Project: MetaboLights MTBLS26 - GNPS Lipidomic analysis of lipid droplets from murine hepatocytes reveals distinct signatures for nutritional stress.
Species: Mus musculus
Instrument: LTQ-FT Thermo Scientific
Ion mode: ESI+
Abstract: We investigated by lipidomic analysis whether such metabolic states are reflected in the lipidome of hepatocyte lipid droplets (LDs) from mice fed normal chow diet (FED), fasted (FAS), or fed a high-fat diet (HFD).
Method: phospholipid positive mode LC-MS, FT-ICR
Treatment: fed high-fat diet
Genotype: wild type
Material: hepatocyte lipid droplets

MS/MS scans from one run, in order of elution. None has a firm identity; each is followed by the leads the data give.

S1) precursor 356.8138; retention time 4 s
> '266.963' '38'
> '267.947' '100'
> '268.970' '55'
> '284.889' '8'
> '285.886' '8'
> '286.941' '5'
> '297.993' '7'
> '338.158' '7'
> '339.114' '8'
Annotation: Reads as inorganic or metal-containing ion. (p = 0.65)

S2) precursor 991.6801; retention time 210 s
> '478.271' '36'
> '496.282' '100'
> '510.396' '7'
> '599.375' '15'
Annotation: Best ion formula, uncertain: C48H101N2O14P2+. (p = 0.54)

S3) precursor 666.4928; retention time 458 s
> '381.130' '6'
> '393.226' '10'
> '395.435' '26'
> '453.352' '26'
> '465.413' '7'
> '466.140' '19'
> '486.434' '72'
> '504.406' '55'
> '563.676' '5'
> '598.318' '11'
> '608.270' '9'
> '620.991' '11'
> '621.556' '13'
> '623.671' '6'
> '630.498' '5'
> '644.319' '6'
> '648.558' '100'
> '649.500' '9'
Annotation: Best ion formula, uncertain: C38H68NO8+.

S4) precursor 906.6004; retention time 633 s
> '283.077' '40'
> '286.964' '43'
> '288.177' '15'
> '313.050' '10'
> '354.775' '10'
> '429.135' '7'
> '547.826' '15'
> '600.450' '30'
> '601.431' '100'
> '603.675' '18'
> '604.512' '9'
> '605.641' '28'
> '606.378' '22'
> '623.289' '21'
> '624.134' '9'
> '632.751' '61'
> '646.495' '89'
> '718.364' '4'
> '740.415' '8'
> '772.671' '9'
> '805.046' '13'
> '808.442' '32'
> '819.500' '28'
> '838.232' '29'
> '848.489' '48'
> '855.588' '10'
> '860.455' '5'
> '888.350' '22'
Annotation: Best ion formula, uncertain: C47H87NO13P+. What was isolated is the M+2 isotope of that ion. (p = 0.62)

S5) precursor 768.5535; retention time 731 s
> '183.962' '13'
> '341.285' '5' <C24H37O+>
> '599.424' '46'
> '626.435' '5'
> '627.463' '100'
Annotation: Best ion formula, uncertain: C43H79NO8P+. (p = 0.54)

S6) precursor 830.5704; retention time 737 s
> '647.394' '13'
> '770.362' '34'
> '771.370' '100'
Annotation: Best ion formula, uncertain: C48H81NO8P+. Some main peaks are unassigned, so the spectrum may be mixed.

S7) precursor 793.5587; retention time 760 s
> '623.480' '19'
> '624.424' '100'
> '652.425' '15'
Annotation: Best ion formula, uncertain: C45H79NO8P+. What was isolated is the M+1 isotope of that ion.

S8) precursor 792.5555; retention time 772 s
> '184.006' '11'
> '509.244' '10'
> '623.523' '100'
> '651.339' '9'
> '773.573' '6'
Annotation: Best ion formula, uncertain: C45H79NO8P+. A better scan would help confirm this.

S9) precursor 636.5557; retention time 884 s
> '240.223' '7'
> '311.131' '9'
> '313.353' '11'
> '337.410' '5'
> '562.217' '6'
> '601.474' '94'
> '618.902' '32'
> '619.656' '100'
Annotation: Best ion formula, uncertain: C39H74NO5+. A better scan would help confirm this. Some main peaks are unassigned, so the spectrum may be mixed.

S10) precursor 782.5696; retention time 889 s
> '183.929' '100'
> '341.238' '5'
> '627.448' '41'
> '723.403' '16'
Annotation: Best ion formula, uncertain: C44H81NO8P+. A better scan would help confirm this. Some main peaks are unassigned, so the spectrum may be mixed.

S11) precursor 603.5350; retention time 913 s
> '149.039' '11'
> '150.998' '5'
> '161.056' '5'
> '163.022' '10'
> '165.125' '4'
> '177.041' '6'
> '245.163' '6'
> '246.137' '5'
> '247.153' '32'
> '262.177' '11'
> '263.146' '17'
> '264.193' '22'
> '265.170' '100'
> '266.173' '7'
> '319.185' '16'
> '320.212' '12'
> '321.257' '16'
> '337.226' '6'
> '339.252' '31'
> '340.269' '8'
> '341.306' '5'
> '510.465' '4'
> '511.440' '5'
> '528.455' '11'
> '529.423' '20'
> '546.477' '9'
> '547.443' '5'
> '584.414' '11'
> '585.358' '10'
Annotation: Best ion formula, uncertain: C39H71O4+. Some main peaks are unassigned, so the spectrum may be mixed.

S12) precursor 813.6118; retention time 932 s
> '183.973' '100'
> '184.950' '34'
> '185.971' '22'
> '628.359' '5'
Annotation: Best ion formula, uncertain: C45H86N2O8P+. This ion alone may not settle the call. Some main peaks are unassigned, so the spectrum may be mixed.

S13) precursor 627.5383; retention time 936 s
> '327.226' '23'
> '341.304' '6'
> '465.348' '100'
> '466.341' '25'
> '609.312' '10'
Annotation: Best ion formula, uncertain: C41H71O4+. Some main peaks are unassigned, so the spectrum may be mixed.

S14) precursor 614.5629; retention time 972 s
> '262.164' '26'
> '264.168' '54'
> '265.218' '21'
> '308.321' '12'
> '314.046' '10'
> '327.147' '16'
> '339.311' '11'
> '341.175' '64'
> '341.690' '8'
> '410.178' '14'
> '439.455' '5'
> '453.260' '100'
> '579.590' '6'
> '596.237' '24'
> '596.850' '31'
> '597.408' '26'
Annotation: Best ion formula, uncertain: C37H74NO5+. What was isolated is the M+2 isotope of that ion.

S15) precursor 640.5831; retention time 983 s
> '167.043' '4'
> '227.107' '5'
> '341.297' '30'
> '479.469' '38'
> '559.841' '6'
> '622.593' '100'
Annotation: Best ion formula, uncertain: C39H78NO5+. A better scan would help confirm this. Some main peaks are unassigned, so the spectrum may be mixed.

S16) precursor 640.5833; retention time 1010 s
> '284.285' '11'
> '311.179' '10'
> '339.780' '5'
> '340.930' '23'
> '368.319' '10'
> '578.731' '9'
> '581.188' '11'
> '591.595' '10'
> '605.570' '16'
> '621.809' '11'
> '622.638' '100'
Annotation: Reads as inorganic or metal-containing ion. (p = 0.65)
